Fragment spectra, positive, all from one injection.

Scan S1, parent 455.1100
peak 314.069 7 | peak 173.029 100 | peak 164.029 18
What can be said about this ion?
No confident formula. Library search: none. RT 8.2 min. Collision energy 35.

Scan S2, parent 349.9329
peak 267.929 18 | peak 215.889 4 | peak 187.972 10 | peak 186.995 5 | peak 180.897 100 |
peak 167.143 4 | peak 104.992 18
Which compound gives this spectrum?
Reads as inorganic or metal-containing ion. Confidence 0.80. RT 7.7 min. Collision energy 35.

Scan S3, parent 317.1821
peak 317.181 9 precursor | peak 219.083 12 | peak 197.100 8 | peak 171.076 6 C7H11N2O3+ (C6H14N2O2 lost) | peak 159.050 4 C4H7N4O3+ (C9H18O2 lost) |
peak 147.112 17 C6H15N2O2+ (C7H10N2O3 lost) | peak 143.081 5 C6H11N2O2+ (C7H14N2O3 lost) | peak 130.086 66 C6H12NO2+ (C7H13N3O3 lost) | peak 130.049 5 C5H8NO3+ (C8H17N3O2 lost) | peak 85.064 5 C5H9O+ |
peak 84.080 100 C5H10N+ | peak 84.044 54 C4H6NO+ | peak 83.060 5 C4H7N2+
Annotation?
Ion formula probably C13H25N4O5+. This ion alone may not settle the call. Confidence 0.70. RT 9.2 min. Collision energy 35.

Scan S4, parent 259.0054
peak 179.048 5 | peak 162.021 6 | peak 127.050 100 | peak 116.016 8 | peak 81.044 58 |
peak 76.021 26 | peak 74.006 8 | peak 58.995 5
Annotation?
Formula candidates: C5H11N2O6S2+ 0.50. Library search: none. The spectrum may be mixed. RT 8.3 min. Collision energy 35.

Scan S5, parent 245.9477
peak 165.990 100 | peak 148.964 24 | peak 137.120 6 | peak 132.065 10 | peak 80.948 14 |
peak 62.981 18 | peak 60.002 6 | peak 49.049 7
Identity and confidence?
Neutral losses: SO3 to 165.990. No confident formula. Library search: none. RT 7.7 min. Collision energy 35.

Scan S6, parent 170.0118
peak 142.956 6 | peak 124.006 100 C2H6NO3S+ (CH2O2 lost) | peak 111.091 31 | peak 109.076 13 | peak 105.995 60 C2H4NO2S+ (CH2O2 + H2O lost) |
peak 96.068 24 | peak 83.060 9 | peak 70.065 35 | peak 68.049 36 | peak 59.060 7 |
peak 55.056 5 | peak 55.054 8 | peak 55.005 6 | peak 43.041 25 | peak 42.034 43 C2H4N+ (CH4O5S lost)
Best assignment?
[M+H]+ of C3H7NO5S, probably cysteic acid, NC(CS(=O)(=O)O)C(=O)O. Likely class: Carboxylic acids and derivatives. Confidence 0.73. RT 8.7 min. Collision energy 35.
Possible structures for C3H7NO5S [M+H]+ (probability): cysteic acid, NC(CS(=O)(=O)O)C(=O)O (73%) | something else (27%)

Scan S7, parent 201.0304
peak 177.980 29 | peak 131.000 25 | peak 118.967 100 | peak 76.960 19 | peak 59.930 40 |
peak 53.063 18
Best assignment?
Ion formula C5H10N2NaO3S+; adduct and structure open. This ion alone may not settle the call. Some main peaks are unassigned, so the spectrum may be mixed. RT 8.3 min. Collision energy 35.

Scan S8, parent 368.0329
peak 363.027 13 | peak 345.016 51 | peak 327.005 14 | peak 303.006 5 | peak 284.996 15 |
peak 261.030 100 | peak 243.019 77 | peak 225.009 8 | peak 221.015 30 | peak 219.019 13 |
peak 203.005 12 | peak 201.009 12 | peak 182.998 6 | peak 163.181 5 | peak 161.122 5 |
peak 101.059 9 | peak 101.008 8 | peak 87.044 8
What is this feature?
Low-mass fragments fit 101.059 C5H9O2+, 87.044 C4H7O2+. No confident formula. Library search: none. RT 9.8 min. Collision energy 35.

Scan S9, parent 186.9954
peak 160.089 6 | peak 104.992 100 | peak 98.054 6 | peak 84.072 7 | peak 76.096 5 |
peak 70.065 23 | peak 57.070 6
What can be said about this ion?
No confident formula. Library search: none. RT 8.2 min. Collision energy 35.

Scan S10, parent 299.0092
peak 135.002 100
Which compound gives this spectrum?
Formula candidates: C7H12N2O7PS+ 0.12. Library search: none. RT 7.7 min. Collision energy 35.

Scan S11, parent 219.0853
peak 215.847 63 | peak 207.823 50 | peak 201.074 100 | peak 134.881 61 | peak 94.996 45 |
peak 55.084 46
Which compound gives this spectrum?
Ion formula C8H12N4NaO2+; adduct and structure open. This ion alone may not settle the call. Some main peaks are unassigned, so the spectrum may be mixed. RT 8.5 min. Collision energy 35.

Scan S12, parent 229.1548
peak 229.154 38 precursor | peak 147.003 9 | peak 142.086 46 C7H12NO2+ (C4H9NO lost) | peak 114.054 6 C5H8NO2+ (C6H13NO lost) | peak 105.995 42 |
peak 104.992 87 | peak 103.013 15 C2H3N2O3+ (C9H18 lost) | peak 98.059 4 C5H8NO+ (C6H13NO2 lost) | peak 70.065 100 C4H8N+ (C7H13NO3 lost) | peak 64.977 17 |
peak 62.981 9 | peak 60.080 15 C3H10N+ (C8H11NO3 lost) | peak 59.900 5 | peak 58.065 16 C3H8N+ (C8H13NO3 lost)
What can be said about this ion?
Ion formula C11H21N2O3+; adduct and structure open. This scan alone may not settle the call. Confidence 0.98. RT 7.7 min. Collision energy 35.
Possible structures for C11H20N2O3 [M]+ (probability): Tmap, CC(C(=O)N1CCCC1C(=O)[O-])[N+](C)(C)C (30%) | something else (70%)

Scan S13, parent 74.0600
peak 74.060 80 precursor | peak 71.992 11 | peak 64.447 10 | peak 62.899 11 | peak 57.033 30 C3H5O+ (NH3 lost) |
peak 56.049 99 C3H6N+ (H2O lost) | peak 51.725 10 | peak 51.057 9 | peak 50.956 10 | peak 47.568 9 |
peak 46.065 100 C2H8N+ (CO lost) | peak 45.710 11
Which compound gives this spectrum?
Likely formula C3H7NO ([M+H]+, ion C3H8NO+). Confidence 0.85. The spectrum may be mixed. RT 8.3 min. Collision energy 35.
Possible structures for C3H7NO [M+H]+ (probability): Aminoacetone, CC(=O)CN (14%) | Propanamide, CCC(N)=O (9%) | 2-aminoprop-2-en-1-ol, C=C(N)CO (3%) | something else (74%)

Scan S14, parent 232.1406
peak 232.140 6 precursor | peak 112.086 6 C5H10N3+ (C3H8N2O3 lost) | peak 70.065 100 C4H8N+ (C4H10N4O3 lost) | peak 60.055 15
Best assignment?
[M+H]+ of C8H17N5O3; a weak lead is Arginylglycine, N=C(N)NCCCC(N)C(=O)NCC(=O)O or something close to it. Likely class: Carboxylic acids and derivatives. Confidence 0.63. RT 9.4 min. Collision energy 35.
Possible structures for C8H17N5O3 [M+H]+ (probability): Arginylglycine, N=C(N)NCCCC(N)C(=O)NCC(=O)O (63%) | something else (37%)

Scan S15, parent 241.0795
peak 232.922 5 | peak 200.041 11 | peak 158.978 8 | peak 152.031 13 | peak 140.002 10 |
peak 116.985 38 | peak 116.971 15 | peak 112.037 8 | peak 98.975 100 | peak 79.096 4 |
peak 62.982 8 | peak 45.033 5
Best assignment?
Ion formula C8H14N2NaO5+; adduct and structure open. This ion alone may not settle the call. Some main peaks are unassigned, so the spectrum may be mixed. RT 9.0 min. Collision energy 35.

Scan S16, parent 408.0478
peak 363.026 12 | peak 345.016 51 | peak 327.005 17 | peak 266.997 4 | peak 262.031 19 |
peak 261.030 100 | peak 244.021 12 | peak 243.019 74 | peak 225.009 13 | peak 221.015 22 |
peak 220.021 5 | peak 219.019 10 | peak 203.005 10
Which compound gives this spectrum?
Neutral losses: CH3NO to 363.026. Formula candidates: C18H15ClNO8+ 0.89. If C18H15ClNO8+: fragment formulas: 363.026 C17H12ClO7+, 345.016 C17H10ClO6+, 261.030 C14H10ClO3+, 243.019 C14H8ClO2+, 219.019 C12H8ClO2+. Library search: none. RT 9.9 min. Collision energy 35.

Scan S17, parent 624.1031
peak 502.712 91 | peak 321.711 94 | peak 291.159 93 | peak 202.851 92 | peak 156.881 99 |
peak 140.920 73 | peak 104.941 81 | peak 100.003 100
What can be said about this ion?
Reads as inorganic or metal-containing ion. Confidence 0.65. RT 8.0 min. Collision energy 35.

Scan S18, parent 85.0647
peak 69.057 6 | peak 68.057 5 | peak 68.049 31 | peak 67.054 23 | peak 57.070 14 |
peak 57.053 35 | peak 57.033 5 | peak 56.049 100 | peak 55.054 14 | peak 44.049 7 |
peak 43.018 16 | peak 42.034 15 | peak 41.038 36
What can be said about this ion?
Ion formula probably C5H9O+. The spectrum may be mixed. RT 9.3 min. Collision energy 35.

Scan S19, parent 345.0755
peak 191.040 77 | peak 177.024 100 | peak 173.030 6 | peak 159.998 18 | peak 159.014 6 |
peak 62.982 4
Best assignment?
No confident formula. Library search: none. RT 8.6 min. Collision energy 35.

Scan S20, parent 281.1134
peak 232.279 4 | peak 222.021 13 | peak 221.018 10 | peak 175.086 7 C10H11N2O+ (C3H6O4 lost) | peak 172.075 5 C11H10NO+ (C2H7NO4 lost) |
peak 166.086 22 C9H12NO2+ (C4H5NO3 lost) | peak 131.049 4 C9H7O+ (C4H10N2O4 lost) | peak 130.065 6 C9H8N+ (C4H9NO5 lost) | peak 120.080 100 C8H10N+ (C5H7NO5 lost) | peak 105.110 55 |
peak 104.107 42 | peak 103.054 6 C8H7+ (C5H10N2O5 lost) | peak 97.932 4 | peak 91.054 12 C7H7+ (C6H10N2O5 lost) | peak 88.039 31 C3H6NO2+ (C10H11NO3 lost) |
peak 87.100 12 | peak 86.096 13 C5H12N+ (C8H5NO5 lost) | peak 70.029 7 C3H4NO+
Identity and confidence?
[M+H]+ of C13H16N2O5; a weak lead is Asp-Phe, NC(CC(=O)O)C(=O)NC(Cc1ccccc1)C(=O)O or something close to it. Likely class: Carboxylic acids and derivatives. Confidence 0.68. RT 8.4 min. Collision energy 35.
Possible structures for C13H16N2O5 [M+H]+ (probability): Asp-Phe, NC(CC(=O)O)C(=O)NC(Cc1ccccc1)C(=O)O (68%) | something else (32%)

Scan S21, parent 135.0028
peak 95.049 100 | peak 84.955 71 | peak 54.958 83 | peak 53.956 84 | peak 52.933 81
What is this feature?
Reads as inorganic or metal-containing ion. Confidence 0.65. RT 7.7 min. Collision energy 35.

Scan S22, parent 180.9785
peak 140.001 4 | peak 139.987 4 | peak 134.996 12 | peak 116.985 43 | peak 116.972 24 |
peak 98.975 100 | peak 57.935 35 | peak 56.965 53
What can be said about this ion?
Reads as inorganic or metal-containing ion. Confidence 0.80. The spectrum may be mixed. RT 8.9 min. Collision energy 35.

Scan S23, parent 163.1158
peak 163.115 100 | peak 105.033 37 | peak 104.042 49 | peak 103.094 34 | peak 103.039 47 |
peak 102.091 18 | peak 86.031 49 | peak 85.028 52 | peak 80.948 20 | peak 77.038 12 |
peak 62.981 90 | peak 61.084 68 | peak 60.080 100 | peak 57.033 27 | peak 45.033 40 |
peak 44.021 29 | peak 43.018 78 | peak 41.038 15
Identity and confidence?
Ion formula C7H16NO3+; adduct and structure open. Likely class: Organonitrogen compounds. The selected precursor is its M+1 isotope peak. Confidence 0.98. RT 8.3 min. Collision energy 35.

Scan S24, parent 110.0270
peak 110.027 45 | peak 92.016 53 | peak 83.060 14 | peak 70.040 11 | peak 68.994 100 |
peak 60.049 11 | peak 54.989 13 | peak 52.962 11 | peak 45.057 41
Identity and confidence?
Ion formula probably C2H8NO2S+. RT 7.8 min. Collision energy 35.

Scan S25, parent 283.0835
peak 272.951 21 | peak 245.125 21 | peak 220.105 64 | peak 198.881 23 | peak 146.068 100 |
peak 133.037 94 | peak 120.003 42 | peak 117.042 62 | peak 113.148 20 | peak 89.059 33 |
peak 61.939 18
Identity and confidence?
Low-mass fragments fit 89.059 C4H9O2+. Often a marker: 89.059 (polyethylene glycol unit); isomers are possible. Formula candidates: C9H16N4NaO3S+ 0.15. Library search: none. RT 8.3 min. Collision energy 35.

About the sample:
Species: Homo sapiens
Mass spectrometer: Thermo Orbitrap Fusion Lumos Tribrid
Study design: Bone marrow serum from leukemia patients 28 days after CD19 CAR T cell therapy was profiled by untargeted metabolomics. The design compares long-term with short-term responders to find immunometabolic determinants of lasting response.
Treatment: CD19 CAR T cell therapy
Time: day 28 after CAR T infusion
Method: HILIC positive
Clinical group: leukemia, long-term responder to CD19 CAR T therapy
Material: bone marrow serum
Dataset: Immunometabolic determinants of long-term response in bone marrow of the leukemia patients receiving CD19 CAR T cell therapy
